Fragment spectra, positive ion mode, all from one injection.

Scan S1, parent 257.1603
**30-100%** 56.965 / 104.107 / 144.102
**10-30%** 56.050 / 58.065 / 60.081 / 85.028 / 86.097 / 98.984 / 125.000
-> Low-mass fragments fit 144.102 C7H14NO2+, 104.107 C5H14NO+, 86.097 C5H12N+, 60.081 C3H10N+, 58.065 C3H8N+, 56.050 C3H6N+. Possible markers: 104.107 (choline). Formula: undetermined. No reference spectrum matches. Observed at 1.3 min.

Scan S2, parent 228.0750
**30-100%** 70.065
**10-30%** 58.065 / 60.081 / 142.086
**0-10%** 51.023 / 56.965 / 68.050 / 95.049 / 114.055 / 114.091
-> Low-mass fragments fit 70.065 C4H8N+, 68.050 C4H6N+, 60.081 C3H10N+, 58.065 C3H8N+, 51.023 C4H3+. Possible markers: 70.065 (proline immonium). Formula: undetermined. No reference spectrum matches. Observed at 1.8 min.

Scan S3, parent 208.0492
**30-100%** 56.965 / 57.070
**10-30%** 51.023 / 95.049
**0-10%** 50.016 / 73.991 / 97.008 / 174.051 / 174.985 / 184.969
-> Low-mass fragments fit 57.070 C4H9+, 51.023 C4H3+. Formula: undetermined. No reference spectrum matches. Observed at 4.7 min.

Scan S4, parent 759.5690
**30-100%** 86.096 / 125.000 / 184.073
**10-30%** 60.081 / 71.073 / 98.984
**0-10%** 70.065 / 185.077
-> Low-mass fragments fit 86.096 C5H12N+, 70.065 C4H8N+, 60.081 C3H10N+. Formula: undetermined. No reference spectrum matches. Observed at 9.9 min.

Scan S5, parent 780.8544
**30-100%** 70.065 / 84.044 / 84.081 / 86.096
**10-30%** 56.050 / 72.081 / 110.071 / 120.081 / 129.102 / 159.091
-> Low-mass fragments fit 159.091 C10H11N2+, 129.102 C6H13N2O+, 120.081 C8H10N+, 110.071 C5H8N3+, 86.096 C5H12N+, 84.081 C5H10N+, 84.044 C4H6NO+, 72.081 C4H10N+, 70.065 C4H8N+, 56.050 C3H6N+. Possible markers: 120.081 (phenylalanine immonium), 110.071 (histidine immonium), 86.096 (leucine or isoleucine immonium). Formula: undetermined. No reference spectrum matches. Observed at 9.0 min.

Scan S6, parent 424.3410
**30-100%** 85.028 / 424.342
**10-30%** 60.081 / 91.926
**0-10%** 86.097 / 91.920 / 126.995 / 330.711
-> Tentative composition C25H46NO4+. Likely class: Fatty Acyls. Observed at 15.1 min.
Fragment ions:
- m/z 60.081 C3H10N+
- m/z 85.028 C4H5O2+
- m/z 86.097 C5H12N+
- m/z 424.342 C25H46NO4+ (precursor)

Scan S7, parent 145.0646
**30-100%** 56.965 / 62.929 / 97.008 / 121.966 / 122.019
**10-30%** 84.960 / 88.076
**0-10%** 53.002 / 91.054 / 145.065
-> Tentative composition C10H9O+. This spectrum alone may not be enough to confirm it. Some main peaks are unassigned, so the spectrum may be mixed. Observed at 7.9 min.

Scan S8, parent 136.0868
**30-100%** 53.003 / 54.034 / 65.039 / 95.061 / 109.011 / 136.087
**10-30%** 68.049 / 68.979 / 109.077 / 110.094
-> Composition C7H10N3+; not identified further. Observed at 15.5 min.

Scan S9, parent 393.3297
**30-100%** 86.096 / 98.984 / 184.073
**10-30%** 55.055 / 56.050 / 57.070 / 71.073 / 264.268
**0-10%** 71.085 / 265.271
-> Low-mass fragments fit 86.096 C5H12N+, 71.085 C5H11+, 57.070 C4H9+, 56.050 C3H6N+, 55.055 C4H7+. Formula: undetermined. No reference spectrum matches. Observed at 11.7 min.

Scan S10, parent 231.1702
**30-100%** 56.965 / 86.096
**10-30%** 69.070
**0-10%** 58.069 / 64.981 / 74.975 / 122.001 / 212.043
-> Likely formula C11H22N2O3 ([M+H]+, ion C11H23N2O3+). Likely class: Carboxylic acids and derivatives. This scan alone may not settle the call. Observed at 4.1 min.
Fragment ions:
- m/z 69.070 C5H9+
- m/z 86.096 C5H12N+
Candidates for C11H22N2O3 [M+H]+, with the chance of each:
- Leucylvaline, CC(C)CC(N)C(=O)NC(C(=O)O)C(C)C, p=0.18
- not listed, p=0.82

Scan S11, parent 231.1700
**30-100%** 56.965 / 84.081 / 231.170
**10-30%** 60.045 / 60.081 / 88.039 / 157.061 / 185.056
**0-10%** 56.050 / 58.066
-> Tentative composition C11H23N2O3+. Likely class: Carboxylic acids and derivatives. Observed at 1.7 min.
Fragment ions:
- m/z 56.050 C3H6N+
- m/z 58.066 C3H8N+
- m/z 60.045 C2H6NO+
- m/z 60.081 C3H10N+
- m/z 84.081 C5H10N+
- m/z 88.039 C3H6NO2+
- m/z 231.170 C11H23N2O3+ (precursor)
Candidates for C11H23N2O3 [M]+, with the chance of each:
- (5-acetamido-5-carboxypentyl)-trimethylazanium, CC(=O)NC(CCCC[N+](C)(C)C)C(=O)O, p=0.21
- not listed, p=0.79

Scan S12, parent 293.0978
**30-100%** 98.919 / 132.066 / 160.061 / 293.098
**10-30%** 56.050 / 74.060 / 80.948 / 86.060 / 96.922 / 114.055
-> Likely EDTA, O=C(O)CN(CCN(CC(=O)O)CC(=O)O)CC(=O)O (C10H16N2O8, [M+H]+). Likely class: Carboxylic acids and derivatives. Observed at 1.1 min.
Fragment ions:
- m/z 56.050 C3H6N+
- m/z 74.060 C3H8NO+
- m/z 86.060 C4H8NO+
- m/z 114.055 C5H8NO2+
- m/z 132.066 C5H10NO3+
- m/z 160.061 C6H10NO4+
- m/z 293.098 C10H17N2O8+ (precursor)
Candidates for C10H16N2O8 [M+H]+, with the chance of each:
- EDTA, O=C(O)CN(CCN(CC(=O)O)CC(=O)O)CC(=O)O, p=0.89
- not listed, p=0.11

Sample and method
Organism: Homo sapiens
Mass spectrometer: Q Exactive
Material: plasma
Clinical group: first episode psychosis
Title: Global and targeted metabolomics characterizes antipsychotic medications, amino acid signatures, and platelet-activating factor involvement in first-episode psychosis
